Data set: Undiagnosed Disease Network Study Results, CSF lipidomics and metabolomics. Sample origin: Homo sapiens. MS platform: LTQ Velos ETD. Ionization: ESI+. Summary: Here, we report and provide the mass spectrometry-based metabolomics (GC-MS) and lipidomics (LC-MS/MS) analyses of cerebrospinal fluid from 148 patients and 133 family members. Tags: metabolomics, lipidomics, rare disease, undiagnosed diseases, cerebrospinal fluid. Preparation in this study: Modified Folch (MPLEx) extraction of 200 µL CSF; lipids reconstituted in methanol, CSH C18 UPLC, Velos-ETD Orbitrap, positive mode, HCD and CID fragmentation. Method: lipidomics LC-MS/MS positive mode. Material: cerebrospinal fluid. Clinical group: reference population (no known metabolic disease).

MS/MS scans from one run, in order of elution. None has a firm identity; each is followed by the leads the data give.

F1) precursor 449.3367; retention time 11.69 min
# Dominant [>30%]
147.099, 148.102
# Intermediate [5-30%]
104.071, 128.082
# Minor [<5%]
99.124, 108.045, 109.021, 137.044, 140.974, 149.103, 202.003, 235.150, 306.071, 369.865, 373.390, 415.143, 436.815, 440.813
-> Best ion formula, uncertain: C26H45N2O4+. This scan alone may not settle the call. Much of the strong signal is not assigned to this ion.

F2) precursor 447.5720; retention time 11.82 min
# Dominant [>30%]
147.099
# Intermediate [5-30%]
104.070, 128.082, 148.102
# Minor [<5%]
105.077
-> By mass alone: 128.082 C5H10N3O+, 104.070 C4H10NO2+. Formula: undetermined. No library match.

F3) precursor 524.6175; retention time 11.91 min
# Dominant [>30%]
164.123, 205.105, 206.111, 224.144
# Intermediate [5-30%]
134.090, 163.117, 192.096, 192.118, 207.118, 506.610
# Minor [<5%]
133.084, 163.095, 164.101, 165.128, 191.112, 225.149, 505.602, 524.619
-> Reads as inorganic or metal-containing ion. This scan alone may not settle the call.

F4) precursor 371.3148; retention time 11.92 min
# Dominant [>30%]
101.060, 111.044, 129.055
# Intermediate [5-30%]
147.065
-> [M+H]+ of C22H42O4; best candidate, uncertain: Di(2-ethylhexyl) adipate, CCCCC(CC)COC(=O)CCCCC(=O)OCC(CC)CCCC. Likely class: Fatty Acyls.
Peak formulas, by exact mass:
- 101.060 = C5H9O2+
- 111.044 = C6H7O2+
- 129.055 = C6H9O3+
- 147.065 = C6H11O4+
Possible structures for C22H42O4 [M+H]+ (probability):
- Di(2-ethylhexyl) adipate, CCCCC(CC)COC(=O)CCCCC(=O)OCC(CC)CCCC (56%)
- Dioctyl adipate, CCCCCCCCOC(=O)CCCCC(=O)OCCCCCCCC (10%)
- other (34%)

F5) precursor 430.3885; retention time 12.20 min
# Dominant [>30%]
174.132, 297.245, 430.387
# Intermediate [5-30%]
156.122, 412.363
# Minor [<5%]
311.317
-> Composition C25H52NO4+; not identified further. This scan alone may not settle the call. Much of the strong signal is not assigned to this ion.

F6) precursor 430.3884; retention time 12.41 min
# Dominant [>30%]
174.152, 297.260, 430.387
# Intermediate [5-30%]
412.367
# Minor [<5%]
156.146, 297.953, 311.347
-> Composition C25H52NO4+; not identified further. This scan alone may not settle the call. Much of the strong signal is not assigned to this ion.

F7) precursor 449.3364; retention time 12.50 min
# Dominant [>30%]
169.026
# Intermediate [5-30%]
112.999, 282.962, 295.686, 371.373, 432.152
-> Best ion formula, uncertain: C26H45N2O4+. This scan alone may not settle the call.

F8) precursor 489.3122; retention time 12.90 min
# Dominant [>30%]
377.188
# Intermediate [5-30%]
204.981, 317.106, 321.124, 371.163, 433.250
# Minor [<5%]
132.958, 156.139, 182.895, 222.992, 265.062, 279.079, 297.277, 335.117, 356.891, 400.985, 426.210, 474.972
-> Likely formula C29H45O4P ([M+H]+, ion C29H46O4P+).
Peak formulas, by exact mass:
- 321.124 = C17H22O4P+
- 377.188 = C21H30O4P+
- 433.250 = C25H38O4P+ (C4H8 lost)
Possible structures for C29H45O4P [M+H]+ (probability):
- bis(2,4-ditert-butylphenyl) methyl phosphate, COP(=O)(Oc1ccc(C(C)(C)C)cc1C(C)(C)C)Oc1ccc(C(C)(C)C)cc1C(C)(C)C (37%)
- other (63%)

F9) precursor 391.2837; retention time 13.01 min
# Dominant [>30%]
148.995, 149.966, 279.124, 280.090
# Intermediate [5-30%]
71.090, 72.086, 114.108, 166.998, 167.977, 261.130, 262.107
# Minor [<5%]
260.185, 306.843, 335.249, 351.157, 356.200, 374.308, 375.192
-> Best ion formula, uncertain: C24H39O4+. This scan alone may not settle the call. Much of the strong signal is not assigned to this ion.

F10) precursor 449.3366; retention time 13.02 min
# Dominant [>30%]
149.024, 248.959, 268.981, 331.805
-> Best ion formula, uncertain: C26H45N2O4+.

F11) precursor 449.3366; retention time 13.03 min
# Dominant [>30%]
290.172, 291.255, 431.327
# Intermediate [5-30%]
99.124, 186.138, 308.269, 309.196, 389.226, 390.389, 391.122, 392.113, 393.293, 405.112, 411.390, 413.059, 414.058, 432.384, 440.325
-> Best ion formula, uncertain: C26H45N2O4+.

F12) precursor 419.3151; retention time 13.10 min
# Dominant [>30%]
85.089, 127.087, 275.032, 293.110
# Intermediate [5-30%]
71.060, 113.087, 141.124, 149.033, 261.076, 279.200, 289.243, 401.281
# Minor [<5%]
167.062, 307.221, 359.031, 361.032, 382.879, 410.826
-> Best ion formula, uncertain: C26H43O4+. This scan alone may not settle the call. Much of the strong signal is not assigned to this ion.

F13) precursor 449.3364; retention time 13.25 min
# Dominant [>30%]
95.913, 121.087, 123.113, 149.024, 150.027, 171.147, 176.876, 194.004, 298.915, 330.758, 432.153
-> Composition C26H45N2O4+; not identified further. This scan alone may not settle the call.

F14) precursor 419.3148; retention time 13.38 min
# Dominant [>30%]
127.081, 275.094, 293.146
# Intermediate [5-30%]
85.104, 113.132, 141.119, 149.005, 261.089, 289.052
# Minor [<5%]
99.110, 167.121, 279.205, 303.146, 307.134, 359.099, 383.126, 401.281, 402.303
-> Composition C26H43O4+; not identified further. This scan alone may not settle the call. Much of the strong signal is not assigned to this ion.

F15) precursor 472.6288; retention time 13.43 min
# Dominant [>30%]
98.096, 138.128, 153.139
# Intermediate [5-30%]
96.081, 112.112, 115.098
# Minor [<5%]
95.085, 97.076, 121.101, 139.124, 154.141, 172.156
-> By mass alone: 153.139 C9H17N2+, 138.128 C9H16N+, 115.098 C4H11N4+, 112.112 C7H14N+, 98.096 C6H12N+, 96.081 C6H10N+. Formula: undetermined. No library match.
